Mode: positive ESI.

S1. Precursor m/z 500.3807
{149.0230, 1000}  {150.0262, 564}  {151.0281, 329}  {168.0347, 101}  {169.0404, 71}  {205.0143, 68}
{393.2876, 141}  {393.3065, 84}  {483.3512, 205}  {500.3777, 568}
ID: Tentative composition C24H54NO9+. This spectrum alone may not be enough to confirm it. Eluted at 9.7 min.
Structure candidates for C24H50O9 [M+NH4]+, most likely first: PPG (8), CC(O)COC(C)COC(C)COC(C)COC(C)COC(C)COC(C)COC(C)CO, p=0.36; not listed, p=0.64
Fragment ions: 500.3777: C24H54NO9+ (precursor); 483.3512: C24H51O9+ (loss of NH3); 149.0230: C8H5O3+

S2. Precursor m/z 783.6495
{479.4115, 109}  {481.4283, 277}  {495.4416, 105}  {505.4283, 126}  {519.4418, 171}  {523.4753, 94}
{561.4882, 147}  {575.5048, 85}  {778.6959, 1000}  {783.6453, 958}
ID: The ion is C48H88NaO6+. This ion alone may not settle the call. Eluted at 9.7 min.

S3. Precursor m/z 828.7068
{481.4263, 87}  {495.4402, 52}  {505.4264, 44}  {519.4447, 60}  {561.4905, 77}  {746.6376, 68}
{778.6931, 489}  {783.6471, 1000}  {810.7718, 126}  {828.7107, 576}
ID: Tentative composition C52H94NO6+. Likely class: Glycerolipids. Eluted at 9.7 min.
Fragment ions: 828.7107: C52H94NO6+ (precursor); 783.6471: C50H87O6+ (loss of C2H7N); 778.6931: C48H92NO6+ (loss of C4H2); 561.4905: C36H65O4+; 505.4264: C32H57O4+; 495.4402: C31H59O4+; 481.4263: C30H57O4+

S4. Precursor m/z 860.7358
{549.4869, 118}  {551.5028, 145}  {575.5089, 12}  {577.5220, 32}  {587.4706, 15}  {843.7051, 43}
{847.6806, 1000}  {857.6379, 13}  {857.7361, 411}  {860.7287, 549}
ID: Tentative composition C53H98NO7+. This ion alone may not settle the call. Much of the strong signal is not assigned to this ion. Eluted at 9.7 min.

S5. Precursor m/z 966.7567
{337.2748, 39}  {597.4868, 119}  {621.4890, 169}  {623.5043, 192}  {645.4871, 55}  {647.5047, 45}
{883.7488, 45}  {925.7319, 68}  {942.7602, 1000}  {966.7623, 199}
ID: The ion is C63H100NO6+. Eluted at 9.7 min.

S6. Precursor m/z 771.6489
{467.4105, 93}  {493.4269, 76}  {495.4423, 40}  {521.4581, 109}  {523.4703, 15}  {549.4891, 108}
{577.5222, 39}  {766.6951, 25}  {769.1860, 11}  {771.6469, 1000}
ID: Tentative composition C47H88NaO6+. Eluted at 9.7 min.
Fragment ions: 771.6469: C47H88NaO6+ (precursor); 577.5222: C37H69O4+ (loss of C10H19NaO2); 549.4891: C35H65O4+; 521.4581: C33H61O4+; 495.4423: C31H59O4+; 493.4269: C31H57O4+; 467.4105: C29H55O4+

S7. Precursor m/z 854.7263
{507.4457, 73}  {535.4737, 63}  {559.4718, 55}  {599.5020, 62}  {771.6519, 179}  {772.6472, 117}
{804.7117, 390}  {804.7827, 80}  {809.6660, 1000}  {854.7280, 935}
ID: Tentative composition C54H96NO6+. Eluted at 9.7 min.
Fragment ions: 854.7280: C54H96NO6+ (precursor); 809.6660: C52H89O6+ (loss of C2H7N); 804.7117: C50H94NO6+ (loss of C4H2); 772.6472: C48H86NO6+ (loss of C6H10); 771.6519: C49H87O6+ (loss of C5H9N); 599.5020: C39H67O4+; 559.4718: C36H63O4+; 535.4737: C34H63O4+

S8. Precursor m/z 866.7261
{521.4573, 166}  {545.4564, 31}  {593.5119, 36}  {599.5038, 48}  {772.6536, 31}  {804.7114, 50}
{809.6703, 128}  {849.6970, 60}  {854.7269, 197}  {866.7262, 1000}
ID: Tentative composition C55H96NO6+. Likely class: Glycerolipids. Eluted at 9.7 min.
Fragment ions: 866.7262: C55H96NO6+ (precursor); 849.6970: C55H93O6+ (loss of NH3); 809.6703: C52H89O6+ (loss of C3H7N); 772.6536: C52H86NO3+ (loss of C3H10O3); 599.5038: C39H67O4+; 593.5119: C37H69O5+; 545.4564: C35H61O4+; 521.4573: C33H61O4+

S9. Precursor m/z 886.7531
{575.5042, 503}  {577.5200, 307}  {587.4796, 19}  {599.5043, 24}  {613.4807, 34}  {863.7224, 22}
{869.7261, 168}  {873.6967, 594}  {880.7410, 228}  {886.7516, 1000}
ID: The ion is C55H100NO7+. Likely class: Glycerolipids. Eluted at 9.8 min.
Fragment ions: 886.7516: C55H100NO7+ (precursor); 869.7261: C55H97O7+ (loss of NH3); 613.4807: C39H65O5+; 577.5200: C37H69O4+; 575.5042: C37H67O4+

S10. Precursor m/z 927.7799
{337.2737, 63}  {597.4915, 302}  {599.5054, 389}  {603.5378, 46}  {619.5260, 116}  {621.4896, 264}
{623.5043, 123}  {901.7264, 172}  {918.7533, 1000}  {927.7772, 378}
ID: The ion is C57H103N2O7+. This ion alone may not settle the call. Eluted at 9.8 min.

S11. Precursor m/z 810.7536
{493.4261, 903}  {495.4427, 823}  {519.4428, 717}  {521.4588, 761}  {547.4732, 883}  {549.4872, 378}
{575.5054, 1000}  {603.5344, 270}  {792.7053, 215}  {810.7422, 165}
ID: Tentative composition C50H100NO6+. Much of the strong signal is not assigned to this ion. Eluted at 9.8 min.

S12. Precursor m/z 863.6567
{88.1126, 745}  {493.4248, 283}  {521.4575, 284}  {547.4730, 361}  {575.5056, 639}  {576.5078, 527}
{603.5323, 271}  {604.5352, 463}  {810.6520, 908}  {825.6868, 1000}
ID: Tentative composition C53H92KO6+. Likely class: Glycerolipids. This ion alone may not settle the call. Eluted at 9.8 min.
Fragment ions: 810.6520: C50H91KO5+•; 604.5352: C41H73K+•; 603.5323: C39H71O4+; 576.5078: C37H68O4+•; 575.5056: C37H67O4+; 547.4730: C35H63O4+; 521.4575: C33H61O4+; 493.4248: C31H57O4+

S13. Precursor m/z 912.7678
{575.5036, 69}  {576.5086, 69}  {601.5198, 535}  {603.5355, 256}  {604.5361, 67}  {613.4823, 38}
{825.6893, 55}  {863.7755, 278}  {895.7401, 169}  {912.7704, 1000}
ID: Tentative composition C57H102NO7+. Eluted at 9.8 min.
Fragment ions: 912.7704: C57H102NO7+ (precursor); 895.7401: C57H99O7+ (loss of NH3); 613.4823: C39H65O5+; 603.5355: C39H71O4+; 601.5198: C39H69O4+; 576.5086: C37H68O4+•; 575.5036: C37H67O4+

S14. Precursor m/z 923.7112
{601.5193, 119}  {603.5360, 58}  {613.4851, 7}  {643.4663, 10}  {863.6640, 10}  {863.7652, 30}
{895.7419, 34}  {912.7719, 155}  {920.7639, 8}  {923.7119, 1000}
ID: The ion is C59H96NaO6+. This ion alone may not settle the call. Eluted at 9.8 min.

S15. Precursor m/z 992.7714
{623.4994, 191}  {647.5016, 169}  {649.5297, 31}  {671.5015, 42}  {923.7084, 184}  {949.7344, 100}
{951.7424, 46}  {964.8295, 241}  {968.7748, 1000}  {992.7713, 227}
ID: The ion is C65H102NO6+. Eluted at 9.8 min.

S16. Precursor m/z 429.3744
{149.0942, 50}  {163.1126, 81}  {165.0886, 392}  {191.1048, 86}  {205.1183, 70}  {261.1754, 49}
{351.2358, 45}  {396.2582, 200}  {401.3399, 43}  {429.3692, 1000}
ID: The ion is C29H49O2+. Eluted at 9.8 min.

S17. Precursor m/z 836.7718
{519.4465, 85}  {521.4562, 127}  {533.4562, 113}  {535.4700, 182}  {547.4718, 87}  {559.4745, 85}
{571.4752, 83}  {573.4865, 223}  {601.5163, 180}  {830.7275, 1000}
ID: Tentative composition C52H102NO6+. Much of the strong signal is not assigned to this ion. Eluted at 9.8 min.

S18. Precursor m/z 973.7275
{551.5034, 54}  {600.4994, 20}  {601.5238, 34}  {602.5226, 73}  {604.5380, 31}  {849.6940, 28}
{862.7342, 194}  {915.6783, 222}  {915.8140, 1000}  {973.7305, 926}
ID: The ion is C63H98NaO6+. This scan alone may not settle the call. Eluted at 9.9 min.

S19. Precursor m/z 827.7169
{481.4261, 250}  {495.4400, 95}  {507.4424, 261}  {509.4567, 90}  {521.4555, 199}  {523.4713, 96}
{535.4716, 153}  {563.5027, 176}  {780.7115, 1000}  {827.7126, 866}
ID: Tentative composition C53H95O6+. Eluted at 9.9 min.
Fragment ions: 827.7126: C53H95O6+ (precursor); 563.5027: C36H67O4+; 535.4716: C34H63O4+; 523.4713: C33H63O4+; 521.4555: C33H61O4+; 509.4567: C32H61O4+; 507.4424: C32H59O4+; 495.4400: C31H59O4+; 481.4261: C30H57O4+

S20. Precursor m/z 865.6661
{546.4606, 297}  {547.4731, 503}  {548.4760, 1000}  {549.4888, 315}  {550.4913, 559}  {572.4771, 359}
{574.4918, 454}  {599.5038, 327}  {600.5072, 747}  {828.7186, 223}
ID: Tentative composition C53H94KO6+. Eluted at 9.9 min.
Fragment ions: 600.5072: C39H68O4+•; 599.5038: C39H67O4+; 574.4918: C37H66O4+•; 572.4771: C37H64O4+•; 549.4888: C35H65O4+; 548.4760: C35H64O4+•; 547.4731: C35H63O4+; 546.4606: C35H62O4+•

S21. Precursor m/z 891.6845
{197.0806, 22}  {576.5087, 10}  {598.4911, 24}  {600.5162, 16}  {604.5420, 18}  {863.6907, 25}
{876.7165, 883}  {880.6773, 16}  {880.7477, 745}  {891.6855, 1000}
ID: The ion is C55H96KO6+. This ion alone may not settle the call. Much of the strong signal is not assigned to this ion. Eluted at 10.0 min.

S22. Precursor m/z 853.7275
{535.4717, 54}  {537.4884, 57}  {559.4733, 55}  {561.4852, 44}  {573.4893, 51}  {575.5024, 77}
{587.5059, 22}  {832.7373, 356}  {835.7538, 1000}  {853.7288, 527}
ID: Tentative composition C55H97O6+. This ion alone may not settle the call. Much of the strong signal is not assigned to this ion. Eluted at 10.0 min.

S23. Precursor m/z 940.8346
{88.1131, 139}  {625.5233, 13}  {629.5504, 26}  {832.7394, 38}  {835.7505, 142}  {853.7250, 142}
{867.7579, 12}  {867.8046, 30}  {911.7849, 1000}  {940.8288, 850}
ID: Tentative composition C60H110NO6+. This scan alone may not settle the call. Eluted at 10.0 min.

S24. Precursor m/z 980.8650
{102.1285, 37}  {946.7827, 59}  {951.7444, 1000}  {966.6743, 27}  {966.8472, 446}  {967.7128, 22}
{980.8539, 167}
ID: Tentative composition C63H114NO6+. Much of the strong signal is not assigned to this ion. Eluted at 10.1 min.

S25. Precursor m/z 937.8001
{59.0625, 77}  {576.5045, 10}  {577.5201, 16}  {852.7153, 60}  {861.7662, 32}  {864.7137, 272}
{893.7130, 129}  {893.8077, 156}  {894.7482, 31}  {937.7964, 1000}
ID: Tentative composition C59H105N2O6+. This ion alone may not settle the call. Eluted at 10.1 min.
Fragment ions: 937.7964: C59H105N2O6+ (precursor); 894.7482: C57H100NO6+ (loss of C2H5N); 893.8077: C58H105N2O4+ (loss of CO2); 864.7137: C56H96O6+•; 577.5201: C37H69O4+

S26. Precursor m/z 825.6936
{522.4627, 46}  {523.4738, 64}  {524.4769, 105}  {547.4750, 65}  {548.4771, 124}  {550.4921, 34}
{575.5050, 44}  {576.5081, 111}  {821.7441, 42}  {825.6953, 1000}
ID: Tentative composition C51H94NaO6+. Likely class: Glycerolipids. Eluted at 10.1 min.
Fragment ions: 825.6953: C51H94NaO6+ (precursor); 575.5050: C37H67O4+; 547.4750: C35H63O4+; 523.4738: C33H63O4+

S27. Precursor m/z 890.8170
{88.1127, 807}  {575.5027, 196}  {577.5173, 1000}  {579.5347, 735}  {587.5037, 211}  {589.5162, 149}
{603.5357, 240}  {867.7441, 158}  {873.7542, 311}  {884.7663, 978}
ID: The ion is C56H108NO6+. Likely class: Glycerolipids. This scan alone may not settle the call. Eluted at 10.1 min.
Fragment ions: 603.5357: C39H71O4+; 589.5162: C38H69O4+; 579.5347: C37H71O4+; 577.5173: C37H69O4+; 575.5027: C37H67O4+

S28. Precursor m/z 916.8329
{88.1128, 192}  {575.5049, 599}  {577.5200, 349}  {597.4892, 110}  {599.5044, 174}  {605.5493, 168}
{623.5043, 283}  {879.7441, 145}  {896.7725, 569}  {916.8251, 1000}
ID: Tentative composition C58H110NO6+. Eluted at 10.2 min.
Fragment ions: 916.8251: C58H110NO6+ (precursor); 605.5493: C39H73O4+; 577.5200: C37H69O4+; 575.5049: C37H67O4+

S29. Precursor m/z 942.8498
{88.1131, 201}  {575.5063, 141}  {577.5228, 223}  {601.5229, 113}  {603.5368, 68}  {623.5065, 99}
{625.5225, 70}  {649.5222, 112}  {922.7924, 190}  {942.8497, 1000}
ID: The ion is C60H112NO6+. Likely class: Glycerolipids. Eluted at 10.2 min.
Fragment ions: 942.8497: C60H112NO6+ (precursor); 649.5222: C39H71NO6+•; 623.5065: C37H69NO6+•; 603.5368: C39H71O4+; 575.5063: C37H67O4+

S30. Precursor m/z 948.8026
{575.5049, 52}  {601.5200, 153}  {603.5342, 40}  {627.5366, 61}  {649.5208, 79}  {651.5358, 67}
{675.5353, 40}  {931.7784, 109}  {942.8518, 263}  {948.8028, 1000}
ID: The ion is C61H106NO6+. Likely class: Glycerolipids. Eluted at 10.2 min.
Fragment ions: 948.8028: C61H106NO6+ (precursor); 931.7784: C61H103O6+ (loss of NH3); 675.5353: C45H71O4+; 651.5358: C43H71O4+; 649.5208: C43H69O4+; 603.5342: C39H71O4+; 601.5200: C39H69O4+; 575.5049: C37H67O4+

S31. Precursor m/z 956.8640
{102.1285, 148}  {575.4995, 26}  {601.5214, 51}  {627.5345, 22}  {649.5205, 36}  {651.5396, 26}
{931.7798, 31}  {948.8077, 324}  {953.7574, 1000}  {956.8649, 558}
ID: Tentative composition C61H114NO6+. Much of the strong signal is not assigned to this ion. Eluted at 10.2 min.

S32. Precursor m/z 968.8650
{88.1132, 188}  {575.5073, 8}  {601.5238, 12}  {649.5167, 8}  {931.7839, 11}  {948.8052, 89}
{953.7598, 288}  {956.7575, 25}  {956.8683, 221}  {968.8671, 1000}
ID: Tentative composition C62H114NO6+. This scan alone may not settle the call. Eluted at 10.2 min.

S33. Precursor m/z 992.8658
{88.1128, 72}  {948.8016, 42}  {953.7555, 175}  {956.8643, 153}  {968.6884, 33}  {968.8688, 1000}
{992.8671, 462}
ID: Tentative composition C64H114NO6+. This scan alone may not settle the call. Eluted at 10.2 min.

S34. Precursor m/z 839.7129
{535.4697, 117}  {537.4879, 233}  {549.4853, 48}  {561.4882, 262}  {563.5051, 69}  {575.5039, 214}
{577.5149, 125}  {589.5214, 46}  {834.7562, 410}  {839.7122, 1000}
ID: Tentative composition C52H96NaO6+. Eluted at 10.2 min.
Fragment ions: 839.7122: C52H96NaO6+ (precursor); 589.5214: C38H69O4+; 563.5051: C36H67O4+

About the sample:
Method: QTOF positive mode
Run type: pooled QC
Title: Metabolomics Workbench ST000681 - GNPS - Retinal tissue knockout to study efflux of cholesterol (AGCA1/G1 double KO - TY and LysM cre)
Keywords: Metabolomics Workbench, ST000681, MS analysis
